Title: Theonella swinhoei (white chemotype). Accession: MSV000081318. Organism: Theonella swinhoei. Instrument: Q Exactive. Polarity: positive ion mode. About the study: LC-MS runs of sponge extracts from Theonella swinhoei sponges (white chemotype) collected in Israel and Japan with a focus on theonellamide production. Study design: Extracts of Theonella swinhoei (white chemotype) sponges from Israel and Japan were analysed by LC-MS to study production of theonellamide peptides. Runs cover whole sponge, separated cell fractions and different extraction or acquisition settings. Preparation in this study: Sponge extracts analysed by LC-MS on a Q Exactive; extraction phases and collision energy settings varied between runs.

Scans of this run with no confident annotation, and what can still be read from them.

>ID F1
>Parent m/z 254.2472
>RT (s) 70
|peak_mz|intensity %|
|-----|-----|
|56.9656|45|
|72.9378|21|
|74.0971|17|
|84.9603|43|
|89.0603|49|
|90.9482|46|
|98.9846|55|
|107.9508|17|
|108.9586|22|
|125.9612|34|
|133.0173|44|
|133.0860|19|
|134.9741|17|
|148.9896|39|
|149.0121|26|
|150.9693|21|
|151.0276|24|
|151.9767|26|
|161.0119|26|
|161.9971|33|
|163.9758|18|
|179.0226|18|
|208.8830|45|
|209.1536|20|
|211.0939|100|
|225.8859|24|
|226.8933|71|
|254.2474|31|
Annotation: Low-mass fragments fit 74.0971 C4H12N+. No confident formula. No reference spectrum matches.

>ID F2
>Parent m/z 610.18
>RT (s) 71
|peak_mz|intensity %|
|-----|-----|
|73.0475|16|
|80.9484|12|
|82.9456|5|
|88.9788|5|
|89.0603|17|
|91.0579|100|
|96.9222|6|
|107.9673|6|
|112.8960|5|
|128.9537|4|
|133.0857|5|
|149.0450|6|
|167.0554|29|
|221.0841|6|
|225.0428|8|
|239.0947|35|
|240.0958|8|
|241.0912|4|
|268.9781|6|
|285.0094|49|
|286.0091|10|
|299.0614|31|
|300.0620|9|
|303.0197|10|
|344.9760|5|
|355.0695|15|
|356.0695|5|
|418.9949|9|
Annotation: Likely siloxane background ion.

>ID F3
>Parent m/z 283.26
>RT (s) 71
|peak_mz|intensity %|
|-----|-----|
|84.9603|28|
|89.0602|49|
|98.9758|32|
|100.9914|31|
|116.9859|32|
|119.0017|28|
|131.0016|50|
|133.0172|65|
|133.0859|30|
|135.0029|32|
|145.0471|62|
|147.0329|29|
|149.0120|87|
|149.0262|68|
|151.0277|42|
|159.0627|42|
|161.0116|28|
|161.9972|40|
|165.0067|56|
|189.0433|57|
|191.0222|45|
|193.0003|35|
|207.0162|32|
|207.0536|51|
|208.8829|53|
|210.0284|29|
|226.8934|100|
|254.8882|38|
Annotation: No confident formula. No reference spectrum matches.

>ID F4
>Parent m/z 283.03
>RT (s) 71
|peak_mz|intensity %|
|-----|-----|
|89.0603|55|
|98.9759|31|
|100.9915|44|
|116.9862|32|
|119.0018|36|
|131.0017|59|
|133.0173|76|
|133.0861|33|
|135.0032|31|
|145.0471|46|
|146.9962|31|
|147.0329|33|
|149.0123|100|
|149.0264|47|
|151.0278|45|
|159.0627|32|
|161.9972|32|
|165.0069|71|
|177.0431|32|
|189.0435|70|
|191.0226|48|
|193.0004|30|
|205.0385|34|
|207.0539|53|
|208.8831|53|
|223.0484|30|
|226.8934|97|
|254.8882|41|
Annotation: Probably not a sample metabolite as such: calcium adduct ion, CaC9H13N3O3S+.

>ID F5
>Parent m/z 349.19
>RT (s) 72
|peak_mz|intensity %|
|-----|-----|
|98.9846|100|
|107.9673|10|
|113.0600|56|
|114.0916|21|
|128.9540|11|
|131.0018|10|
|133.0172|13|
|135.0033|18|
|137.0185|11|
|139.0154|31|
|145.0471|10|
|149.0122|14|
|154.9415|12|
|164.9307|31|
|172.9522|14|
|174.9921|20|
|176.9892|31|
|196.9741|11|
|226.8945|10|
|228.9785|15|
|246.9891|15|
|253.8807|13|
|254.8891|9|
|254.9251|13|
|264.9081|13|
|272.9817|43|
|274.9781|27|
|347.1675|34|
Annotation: Low-mass fragments fit 114.0916 C6H12NO+, 113.0600 C6H9O2+. No confident formula. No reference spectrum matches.

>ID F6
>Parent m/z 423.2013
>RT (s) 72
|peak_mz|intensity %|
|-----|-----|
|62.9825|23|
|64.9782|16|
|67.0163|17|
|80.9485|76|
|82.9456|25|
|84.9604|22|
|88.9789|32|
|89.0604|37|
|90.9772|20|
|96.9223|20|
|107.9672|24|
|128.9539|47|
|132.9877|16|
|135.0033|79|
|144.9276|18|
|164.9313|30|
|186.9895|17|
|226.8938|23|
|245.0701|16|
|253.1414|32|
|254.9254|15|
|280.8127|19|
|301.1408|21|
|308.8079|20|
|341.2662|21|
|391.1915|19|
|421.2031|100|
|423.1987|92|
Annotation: Low-mass fragments fit 89.0604 C4H9O2+. No confident formula. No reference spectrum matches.

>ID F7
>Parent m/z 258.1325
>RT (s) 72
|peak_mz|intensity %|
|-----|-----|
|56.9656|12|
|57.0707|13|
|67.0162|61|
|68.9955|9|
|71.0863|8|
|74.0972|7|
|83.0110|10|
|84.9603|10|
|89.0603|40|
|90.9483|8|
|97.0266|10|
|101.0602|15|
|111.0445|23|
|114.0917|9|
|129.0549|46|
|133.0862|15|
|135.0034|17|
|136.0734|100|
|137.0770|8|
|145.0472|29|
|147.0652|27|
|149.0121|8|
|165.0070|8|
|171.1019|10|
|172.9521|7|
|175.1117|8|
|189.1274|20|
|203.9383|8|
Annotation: Low-mass fragments fit 133.0862 C6H13O3+, 129.0549 C6H9O3+, 114.0917 C6H12NO+, 111.0445 C6H7O2+, 101.0602 C5H9O2+, 89.0603 C4H9O2+, 74.0972 C4H12N+, 71.0863 C5H11+. No confident formula. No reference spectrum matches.

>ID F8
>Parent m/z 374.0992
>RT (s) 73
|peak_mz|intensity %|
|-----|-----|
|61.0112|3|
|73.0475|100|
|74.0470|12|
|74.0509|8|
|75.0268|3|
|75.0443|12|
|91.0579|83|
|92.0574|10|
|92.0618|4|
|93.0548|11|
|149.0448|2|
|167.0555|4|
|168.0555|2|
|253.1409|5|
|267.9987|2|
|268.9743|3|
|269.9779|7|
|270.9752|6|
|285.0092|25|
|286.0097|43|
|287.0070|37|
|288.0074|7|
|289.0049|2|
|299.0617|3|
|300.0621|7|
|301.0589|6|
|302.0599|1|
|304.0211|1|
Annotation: Likely metal adduct ion.
